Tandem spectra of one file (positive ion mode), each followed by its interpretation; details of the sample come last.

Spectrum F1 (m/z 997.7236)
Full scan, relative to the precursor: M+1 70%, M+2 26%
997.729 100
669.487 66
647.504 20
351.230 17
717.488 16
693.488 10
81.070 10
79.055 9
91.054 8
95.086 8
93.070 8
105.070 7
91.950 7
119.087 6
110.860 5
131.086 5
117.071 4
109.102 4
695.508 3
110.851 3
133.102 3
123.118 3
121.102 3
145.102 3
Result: Best ion formula, uncertain: C65H98NaO6+. Elutes at 18.9 min. CE 27.5.
Annotated peaks: 79.055 C6H7+; 81.070 C6H9+; 91.054 C7H7+; 93.070 C7H9+; 95.086 C7H11+; 105.070 C8H9+; 109.102 C8H13+; 117.071 C9H9+; 119.087 C9H11+; 121.102 C9H13+; 123.118 C9H15+; 131.086 C10H11+; 133.102 C10H13+; 145.102 C11H13+; 997.729 precursor

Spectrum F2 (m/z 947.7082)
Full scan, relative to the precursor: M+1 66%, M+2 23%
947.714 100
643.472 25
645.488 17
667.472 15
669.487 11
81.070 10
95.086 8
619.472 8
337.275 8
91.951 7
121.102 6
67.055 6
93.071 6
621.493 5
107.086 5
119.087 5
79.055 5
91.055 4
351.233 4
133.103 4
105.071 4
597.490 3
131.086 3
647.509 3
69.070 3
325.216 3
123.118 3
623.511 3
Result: Best ion formula, uncertain: C61H96NaO6+. Elutes at 18.9 min. CE 27.5.
Annotated peaks: 67.055 C5H7+; 69.070 C5H9+; 79.055 C6H7+; 81.070 C6H9+; 91.055 C7H7+; 93.071 C7H9+; 95.086 C7H11+; 105.071 C8H9+; 107.086 C8H11+; 119.087 C9H11+; 121.102 C9H13+; 123.118 C9H15+; 131.086 C10H11+; 133.103 C10H13+; 621.493 C41H65O4+; 647.509 C43H67O4+; 947.714 precursor

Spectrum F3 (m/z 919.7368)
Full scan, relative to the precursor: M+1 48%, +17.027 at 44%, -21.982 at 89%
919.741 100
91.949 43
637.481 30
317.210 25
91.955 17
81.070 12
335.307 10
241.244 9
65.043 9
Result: Ion formula C57H100NaO7+; adduct and structure open. A better scan would help confirm this. Elutes at 18.9 min. CE 27.5.

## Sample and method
Acquired on: Thermo Q Exactive Orbitrap
Run type: pooled QC
This injection: chromatography: Reversed phase; Thermo Acclaim C30 (150 x 2.1mm,3um); material: Blood (plasma)
Dataset: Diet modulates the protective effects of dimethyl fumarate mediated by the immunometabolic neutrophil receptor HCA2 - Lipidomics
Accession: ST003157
